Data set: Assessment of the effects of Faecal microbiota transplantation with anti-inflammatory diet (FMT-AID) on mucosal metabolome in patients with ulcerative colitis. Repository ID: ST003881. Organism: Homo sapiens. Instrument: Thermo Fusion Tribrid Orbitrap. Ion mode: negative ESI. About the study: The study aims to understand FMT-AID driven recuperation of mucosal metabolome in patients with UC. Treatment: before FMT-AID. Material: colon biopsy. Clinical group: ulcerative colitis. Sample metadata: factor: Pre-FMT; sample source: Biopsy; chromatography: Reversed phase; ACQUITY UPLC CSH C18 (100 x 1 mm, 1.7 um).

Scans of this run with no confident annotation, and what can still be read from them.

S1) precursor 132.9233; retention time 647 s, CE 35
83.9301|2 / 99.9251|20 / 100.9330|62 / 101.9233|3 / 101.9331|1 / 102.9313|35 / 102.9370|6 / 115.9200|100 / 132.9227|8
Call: Reads as inorganic or metal-containing ion. (p = 0.80)

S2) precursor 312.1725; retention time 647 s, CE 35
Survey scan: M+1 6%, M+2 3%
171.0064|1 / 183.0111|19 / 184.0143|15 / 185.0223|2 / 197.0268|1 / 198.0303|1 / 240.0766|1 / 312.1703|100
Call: Ion C17H27O3S-, likely [M-H]- of C17H28O3S; structure open. Class: Benzene and substituted derivatives. What was isolated is the M+1 isotope of that ion. (p = 0.93)

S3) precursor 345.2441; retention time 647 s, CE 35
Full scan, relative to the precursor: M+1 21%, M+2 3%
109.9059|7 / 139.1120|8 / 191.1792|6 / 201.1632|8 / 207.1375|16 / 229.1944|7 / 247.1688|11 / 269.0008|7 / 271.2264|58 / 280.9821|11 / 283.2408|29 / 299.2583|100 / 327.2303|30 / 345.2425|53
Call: Ion formula probably C22H33O3-.

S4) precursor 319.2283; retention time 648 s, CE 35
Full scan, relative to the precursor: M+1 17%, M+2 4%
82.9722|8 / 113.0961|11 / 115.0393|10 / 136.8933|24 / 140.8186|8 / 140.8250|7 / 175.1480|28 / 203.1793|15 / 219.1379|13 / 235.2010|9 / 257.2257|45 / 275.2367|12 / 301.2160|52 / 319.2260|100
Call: Tentatively the lipid FA 20:4;O (C20H32O3, [M-H]-). (p = 0.63).
Peak assignments: 319.2260 = precursor; 301.2160 = C20H29O2- loss of H2O; 275.2367 = C19H31O- loss of CO2; 257.2257 = C19H29- loss of CH2O3; 219.1379 = C14H19O2- loss of C6H12O; 203.1793 = C15H23- loss of C5H8O3; 175.1480 = C13H19- loss of C7H12O3; 115.0393 = C5H7O3-; 113.0961 = C7H13O-

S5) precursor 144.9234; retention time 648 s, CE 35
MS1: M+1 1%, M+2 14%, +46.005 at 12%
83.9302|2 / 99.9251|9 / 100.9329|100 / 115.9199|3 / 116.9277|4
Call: Reads as inorganic or metal-containing ion. (p = 0.80)

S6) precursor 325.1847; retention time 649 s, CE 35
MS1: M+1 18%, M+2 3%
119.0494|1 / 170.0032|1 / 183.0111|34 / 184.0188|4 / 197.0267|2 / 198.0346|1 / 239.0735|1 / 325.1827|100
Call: Tentatively 4-dodecan-6-ylbenzenesulfonic acid, CCCCCCC(CCCCC)c1ccc(S(=O)(=O)O)cc1 or a related isomer (C18H30O3S, [M-H]-). Class: Benzene and substituted derivatives. (p = 0.52).
Chance of each structure for C18H30O3S [M-H]-: 0.30 4-dodecan-3-ylbenzenesulfonic acid, CCCCCCCCCC(CC)c1ccc(S(=O)(=O)O)cc1; 0.09 4-dodecan-2-ylbenzenesulfonic acid, CCCCCCCCCCC(C)c1ccc(S(=O)(=O)O)cc1; 0.03 4-dodecan-6-ylbenzenesulfonic acid, CCCCCCC(CCCCC)c1ccc(S(=O)(=O)O)cc1; 0.03 4-(4,6,8-trimethylnonan-3-yl)benzenesulfonic acid, CCC(c1ccc(S(=O)(=O)O)cc1)C(C)CC(C)CC(C)C; 0.55 other
Peak assignments: 325.1827 = precursor; 197.0267 = C9H9O3S- loss of C9H20; 184.0188 = C8H8O3S-•; 183.0111 = C8H7O3S- loss of C10H22

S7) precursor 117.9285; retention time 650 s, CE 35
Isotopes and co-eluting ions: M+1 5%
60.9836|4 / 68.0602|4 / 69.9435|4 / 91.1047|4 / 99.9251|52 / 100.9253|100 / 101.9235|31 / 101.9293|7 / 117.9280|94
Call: Reads as inorganic or metal-containing ion. A better scan would help confirm this. (p = 0.78)

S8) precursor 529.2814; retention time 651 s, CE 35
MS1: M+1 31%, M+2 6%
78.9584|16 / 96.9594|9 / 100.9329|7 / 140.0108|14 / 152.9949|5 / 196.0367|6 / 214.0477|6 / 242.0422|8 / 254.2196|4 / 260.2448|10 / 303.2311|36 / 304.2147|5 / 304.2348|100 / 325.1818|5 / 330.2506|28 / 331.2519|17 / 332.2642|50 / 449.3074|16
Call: Ion formula probably C30H41O8-. A better scan would help confirm this.

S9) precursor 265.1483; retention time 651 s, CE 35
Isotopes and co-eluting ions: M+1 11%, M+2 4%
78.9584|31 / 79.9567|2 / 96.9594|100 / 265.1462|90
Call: Likely Dodecyl sulfate, CCCCCCCCCCCCOS(=O)(=O)O or a close isomer (C12H26O4S, [M-H]-). (p = 0.89).
Chance of each structure for C12H26O4S [M-H]-: 0.89 Dodecyl sulfate, CCCCCCCCCCCCOS(=O)(=O)O; 0.11 other
Peak assignments: 265.1462 = precursor; 96.9594 = HO4S- loss of C12H24

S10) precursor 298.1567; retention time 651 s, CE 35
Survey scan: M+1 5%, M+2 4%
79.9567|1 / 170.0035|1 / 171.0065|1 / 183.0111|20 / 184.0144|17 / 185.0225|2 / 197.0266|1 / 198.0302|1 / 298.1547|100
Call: Ion C16H25O3S-, likely [M-H]- of C16H26O3S; structure open. Class: Benzene and substituted derivatives. What was isolated is the M+1 isotope of that ion. (p = 0.93)

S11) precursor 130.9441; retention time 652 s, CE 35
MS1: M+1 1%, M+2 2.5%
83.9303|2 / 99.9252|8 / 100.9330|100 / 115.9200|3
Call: Reads as inorganic or metal-containing ion. (p = 0.80)

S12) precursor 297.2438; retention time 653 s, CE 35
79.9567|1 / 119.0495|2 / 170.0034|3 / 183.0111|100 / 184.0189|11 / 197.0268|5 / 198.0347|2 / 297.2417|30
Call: Ion formula C18H33O3-; adduct and structure open. May be an in-source fragment. The spectrum may be mixed.

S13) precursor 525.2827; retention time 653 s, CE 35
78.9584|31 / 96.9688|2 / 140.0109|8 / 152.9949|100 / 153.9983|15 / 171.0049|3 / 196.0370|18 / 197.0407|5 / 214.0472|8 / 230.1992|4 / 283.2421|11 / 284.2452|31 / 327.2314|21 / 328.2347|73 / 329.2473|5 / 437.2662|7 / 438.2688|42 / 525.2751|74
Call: Tentatively the lipid LPE 22:6 (C27H44NO7P, [M-H]-). What was isolated is the M+1 isotope of that ion. (p = 0.55)

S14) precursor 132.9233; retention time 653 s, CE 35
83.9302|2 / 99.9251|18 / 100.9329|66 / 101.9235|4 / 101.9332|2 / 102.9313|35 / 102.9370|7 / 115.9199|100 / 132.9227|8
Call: Reads as inorganic or metal-containing ion. (p = 0.80)

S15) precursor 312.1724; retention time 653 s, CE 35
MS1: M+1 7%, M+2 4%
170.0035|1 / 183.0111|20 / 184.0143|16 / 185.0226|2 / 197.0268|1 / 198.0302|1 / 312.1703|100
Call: Ion C17H27O3S-, likely [M-H]- of C17H28O3S; structure open. What was isolated is the M+1 isotope of that ion. (p = 0.93)

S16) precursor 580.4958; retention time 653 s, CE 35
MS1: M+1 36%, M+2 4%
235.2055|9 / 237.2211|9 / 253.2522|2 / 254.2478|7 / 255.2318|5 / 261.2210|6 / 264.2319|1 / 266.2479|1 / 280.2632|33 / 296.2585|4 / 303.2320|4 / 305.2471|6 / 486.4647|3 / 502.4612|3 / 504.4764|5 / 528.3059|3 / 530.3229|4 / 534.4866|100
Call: Likely the lipid Cer 34:2;O2 (C34H65NO3, [M+HCOO]-). (p = 0.81).
Peak assignments: 534.4866 = C34H64NO3- loss of CH2O2; 504.4764 = C33H62NO2- loss of C2H4O3; 305.2471 = C20H33O2-; 296.2585 = C18H34NO2-; 280.2632 = C18H34NO-; 261.2210 = C18H29O-; 255.2318 = C16H31O2-; 254.2478 = C16H32NO-; 237.2211 = C16H29O-; 235.2055 = C16H27O-

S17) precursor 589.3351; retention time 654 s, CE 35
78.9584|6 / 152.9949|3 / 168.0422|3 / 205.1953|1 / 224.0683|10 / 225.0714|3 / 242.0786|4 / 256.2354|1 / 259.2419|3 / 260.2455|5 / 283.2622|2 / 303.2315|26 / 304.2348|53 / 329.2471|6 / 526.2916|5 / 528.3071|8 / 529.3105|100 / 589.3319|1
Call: Ion formula C29H51NO9P-; adduct and structure open. What was isolated is the M+1 isotope of that ion.

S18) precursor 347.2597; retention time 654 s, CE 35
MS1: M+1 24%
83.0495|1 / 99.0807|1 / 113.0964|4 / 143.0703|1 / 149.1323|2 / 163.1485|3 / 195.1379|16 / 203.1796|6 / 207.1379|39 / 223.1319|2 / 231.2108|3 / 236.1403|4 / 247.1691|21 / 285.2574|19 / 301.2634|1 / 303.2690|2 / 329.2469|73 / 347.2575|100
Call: Ion C22H35O3-, likely [M-H]- of C22H36O3; structure open. Class: Fatty Acyls. (p = 0.98).
Peak assignments: 347.2575 = precursor; 329.2469 = C22H33O2- loss of H2O; 285.2574 = C21H33- loss of CH2O3; 247.1691 = C16H23O2- loss of C6H12O; 231.2108 = C17H27- loss of C5H8O3; 207.1379 = C13H19O2- loss of C9H16O; 203.1796 = C15H23- loss of C7H12O3; 195.1379 = C12H19O2- loss of C10H16O; 163.1485 = C12H19- loss of C10H16O3; 113.0964 = C7H13O-

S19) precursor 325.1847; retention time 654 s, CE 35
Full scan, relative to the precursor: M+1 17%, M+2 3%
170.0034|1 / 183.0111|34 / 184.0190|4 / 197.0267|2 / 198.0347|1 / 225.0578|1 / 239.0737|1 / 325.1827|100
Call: Tentatively 4-dodecan-6-ylbenzenesulfonic acid, CCCCCCC(CCCCC)c1ccc(S(=O)(=O)O)cc1 or a related isomer (C18H30O3S, [M-H]-). Class: Benzene and substituted derivatives. (p = 0.52).
Chance of each structure for C18H30O3S [M-H]-: 0.30 4-dodecan-3-ylbenzenesulfonic acid, CCCCCCCCCC(CC)c1ccc(S(=O)(=O)O)cc1; 0.09 4-dodecan-2-ylbenzenesulfonic acid, CCCCCCCCCCC(C)c1ccc(S(=O)(=O)O)cc1; 0.03 4-dodecan-6-ylbenzenesulfonic acid, CCCCCCC(CCCCC)c1ccc(S(=O)(=O)O)cc1; 0.03 4-(4,6,8-trimethylnonan-3-yl)benzenesulfonic acid, CCC(c1ccc(S(=O)(=O)O)cc1)C(C)CC(C)CC(C)C; 0.55 other
Peak assignments: 325.1827 = precursor; 197.0267 = C9H9O3S- loss of C9H20; 184.0190 = C8H8O3S-•; 183.0111 = C8H7O3S- loss of C10H22

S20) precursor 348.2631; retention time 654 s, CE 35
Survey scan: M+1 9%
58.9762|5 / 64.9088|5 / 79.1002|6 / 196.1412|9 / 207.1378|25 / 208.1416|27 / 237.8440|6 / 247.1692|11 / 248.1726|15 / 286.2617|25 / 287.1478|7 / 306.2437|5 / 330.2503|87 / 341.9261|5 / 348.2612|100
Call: Ion formula C22H35O3-; adduct and structure open. What was isolated is the M+1 isotope of that ion.

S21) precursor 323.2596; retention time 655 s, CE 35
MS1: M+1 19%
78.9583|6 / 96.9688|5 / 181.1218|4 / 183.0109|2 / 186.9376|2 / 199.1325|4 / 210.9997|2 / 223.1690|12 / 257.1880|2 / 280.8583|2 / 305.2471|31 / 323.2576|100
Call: Tentatively the lipid FA 20:2;O (C20H36O3, [M-H]-). (p = 0.65).
Peak assignments: 323.2576 = precursor; 305.2471 = C20H33O2- loss of H2O; 223.1690 = C14H23O2- loss of C6H12O; 199.1325 = C11H19O3- loss of C9H16; 181.1218 = C11H17O2- loss of C9H18O

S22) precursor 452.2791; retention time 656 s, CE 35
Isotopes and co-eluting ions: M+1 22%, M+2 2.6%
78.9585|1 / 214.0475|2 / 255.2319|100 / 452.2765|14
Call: Tentatively the lipid LPE 16:0 (C21H44NO7P, [M-H]-). (p = 0.67).
Peak assignments: 452.2765 = precursor; 255.2319 = C16H31O2- loss of C5H12NO5P

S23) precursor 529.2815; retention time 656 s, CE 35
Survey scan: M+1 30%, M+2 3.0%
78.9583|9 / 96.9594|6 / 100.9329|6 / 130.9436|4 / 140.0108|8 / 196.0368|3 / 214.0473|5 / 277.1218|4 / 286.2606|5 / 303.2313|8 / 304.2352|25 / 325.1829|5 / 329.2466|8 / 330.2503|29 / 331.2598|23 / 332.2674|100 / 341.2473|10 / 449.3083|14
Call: Ion formula probably C30H41O8-. A better scan would help confirm this. Much of the strong signal is not assigned to this ion.

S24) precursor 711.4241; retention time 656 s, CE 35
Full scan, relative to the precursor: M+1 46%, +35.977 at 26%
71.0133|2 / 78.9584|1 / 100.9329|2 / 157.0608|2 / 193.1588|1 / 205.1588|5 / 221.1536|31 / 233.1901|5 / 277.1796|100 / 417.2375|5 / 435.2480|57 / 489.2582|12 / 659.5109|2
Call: Ion C40H59N2O9-, likely [M-H]- of C40H60N2O9; structure open. Class: Carboxylic acids and derivatives. (p = 0.88).
Chance of each structure for C40H60N2O9 [M-H]-: 0.13 CC(C)(C)c1cc(CCC(=O)OCCNC(=O)C(=O)NCCOC(=O)CCc2cc(C(C)(C)C)c(O)c(C(C)(C)C)c2O)cc(C(C)(C)C)c1O (in silico); 0.07 CC(C)(C)c1cc(CCC(=O)OCCNC(=O)C(=O)NCCOC(=O)CCc2cc(C(C)(C)C)c(O)c(C(C)(C)CO)c2)cc(C(C)(C)C)c1O (in silico); 0.80 other
Peak assignments: 489.2582 = C26H37N2O7-; 435.2480 = C23H35N2O6-; 417.2375 = C23H33N2O5-; 277.1796 = C17H25O3-; 233.1901 = C16H25O-; 221.1536 = C14H21O2-; 205.1588 = C14H21O-

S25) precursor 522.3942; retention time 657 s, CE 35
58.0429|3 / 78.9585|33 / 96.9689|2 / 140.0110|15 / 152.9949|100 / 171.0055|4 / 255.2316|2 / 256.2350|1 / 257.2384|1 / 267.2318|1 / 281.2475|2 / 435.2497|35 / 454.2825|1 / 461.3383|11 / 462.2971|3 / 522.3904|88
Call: Tentatively the lipid LPE O-22:0 (C27H58NO6P, [M-H]-). (p = 0.52) The spectrum may be mixed.
Peak assignments: 522.3904 = precursor; 461.3383 = C25H50O5P- loss of C2H7NO; 171.0055 = C3H8O6P-; 152.9949 = C3H6O5P-; 140.0110 = C2H7NO4P-; 78.9585 = O3P-
